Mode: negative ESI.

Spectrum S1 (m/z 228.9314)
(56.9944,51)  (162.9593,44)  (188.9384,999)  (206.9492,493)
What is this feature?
Likely inorganic or metal-containing ion. Eluted at 1112 s. Energy setting: 35.

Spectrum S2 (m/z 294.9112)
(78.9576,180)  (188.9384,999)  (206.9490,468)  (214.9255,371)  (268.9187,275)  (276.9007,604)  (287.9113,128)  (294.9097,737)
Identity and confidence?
Likely inorganic or metal-containing ion. Eluted at 1271 s. Energy setting: 35.

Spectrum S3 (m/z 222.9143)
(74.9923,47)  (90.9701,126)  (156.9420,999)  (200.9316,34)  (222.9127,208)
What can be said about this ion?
Likely inorganic or metal-containing ion. Eluted at 1319 s. Energy setting: 35.

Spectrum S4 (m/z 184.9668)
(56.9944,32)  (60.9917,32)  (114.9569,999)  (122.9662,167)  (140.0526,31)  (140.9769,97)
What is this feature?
Likely inorganic or metal-containing ion. The spectrum may be mixed. Eluted at 1354 s. Energy setting: 35.

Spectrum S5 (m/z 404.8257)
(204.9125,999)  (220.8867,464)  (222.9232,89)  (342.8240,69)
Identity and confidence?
Likely inorganic or metal-containing ion. Eluted at 1012 s. Energy setting: 35.

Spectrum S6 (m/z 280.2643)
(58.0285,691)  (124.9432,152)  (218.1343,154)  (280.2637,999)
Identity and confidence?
Best ion formula, uncertain: C18H34NO-. Eluted at 994 s. Energy setting: 35.

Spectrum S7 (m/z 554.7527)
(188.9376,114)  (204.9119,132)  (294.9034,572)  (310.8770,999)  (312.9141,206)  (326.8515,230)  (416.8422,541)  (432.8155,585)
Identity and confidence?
Likely inorganic or metal-containing ion. Eluted at 994 s. Energy setting: 35.

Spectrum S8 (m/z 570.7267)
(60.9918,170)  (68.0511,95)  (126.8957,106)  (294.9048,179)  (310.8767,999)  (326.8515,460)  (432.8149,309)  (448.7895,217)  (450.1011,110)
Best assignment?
Likely inorganic or metal-containing ion. Eluted at 1001 s. Energy setting: 35.

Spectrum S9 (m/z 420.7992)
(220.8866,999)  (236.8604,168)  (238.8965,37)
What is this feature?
Likely inorganic or metal-containing ion. Eluted at 987 s. Energy setting: 35.

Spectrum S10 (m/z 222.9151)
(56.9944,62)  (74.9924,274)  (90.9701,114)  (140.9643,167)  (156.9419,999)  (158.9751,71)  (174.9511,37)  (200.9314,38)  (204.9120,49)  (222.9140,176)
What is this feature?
Likely inorganic or metal-containing ion. Eluted at 1036 s. Energy setting: 35.

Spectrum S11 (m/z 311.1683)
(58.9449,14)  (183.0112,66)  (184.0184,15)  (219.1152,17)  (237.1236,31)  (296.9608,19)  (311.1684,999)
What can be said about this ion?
Best ion formula, uncertain: C17H27O3S-. This scan alone may not settle the call. Eluted at 1635 s. Energy setting: 35.

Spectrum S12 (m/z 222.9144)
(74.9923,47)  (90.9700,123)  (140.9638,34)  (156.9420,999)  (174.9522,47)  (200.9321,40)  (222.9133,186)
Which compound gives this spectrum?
Likely inorganic or metal-containing ion. Eluted at 1130 s. Energy setting: 35.

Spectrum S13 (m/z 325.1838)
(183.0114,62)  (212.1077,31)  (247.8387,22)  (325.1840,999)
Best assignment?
Best ion formula, uncertain: C18H29O3S-. Eluted at 1546 s. Energy setting: 35.

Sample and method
Species: Mus musculus
Mass spectrometer: Thermo Q Exactive Orbitrap
Preparation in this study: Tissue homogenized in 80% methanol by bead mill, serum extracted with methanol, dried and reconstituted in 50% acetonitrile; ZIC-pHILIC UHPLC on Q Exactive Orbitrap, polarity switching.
Run details: material: fetal heart; health: diabetic pregnancy (hyperglycemic); time: embryonic day 10; treatment: 13C-glucose infusion of dam for 3 hours; genotype: Akita diabetic dam
Data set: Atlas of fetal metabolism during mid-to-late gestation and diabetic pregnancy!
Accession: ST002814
